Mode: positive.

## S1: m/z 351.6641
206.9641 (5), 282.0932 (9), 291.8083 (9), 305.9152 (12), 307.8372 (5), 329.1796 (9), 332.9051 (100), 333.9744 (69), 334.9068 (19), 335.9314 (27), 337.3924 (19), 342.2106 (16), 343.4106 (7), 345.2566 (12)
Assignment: Likely inorganic or metal-containing ion. Retention 0.2 min.

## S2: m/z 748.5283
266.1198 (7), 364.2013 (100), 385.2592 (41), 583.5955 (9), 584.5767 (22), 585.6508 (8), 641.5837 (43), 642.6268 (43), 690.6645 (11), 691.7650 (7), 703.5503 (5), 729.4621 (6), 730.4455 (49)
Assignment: Ion formula probably C43H75NO7P+. This ion alone may not settle the call. Retention 12.9 min.

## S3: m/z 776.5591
265.2727 (5), 385.4058 (12, C25H53O2+), 390.4123 (8, C27H52N+), 392.2912 (100), 741.5455 (5), 758.4969 (25)
Assignment: Ion formula probably C45H79NO7P+. Retention 14.4 min.

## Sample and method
Species: Mus musculus
MS platform: LTQ-FT Thermo Scientific
Method: TG positive mode LC-MS, LTQ ion trap
Material: hepatocyte lipid droplets
Treatment: fed high-fat diet
Genotype: wild type
Data set: MetaboLights MTBLS26 - GNPS Lipidomic analysis of lipid droplets from murine hepatocytes reveals distinct signatures for nutritional stress.
MassIVE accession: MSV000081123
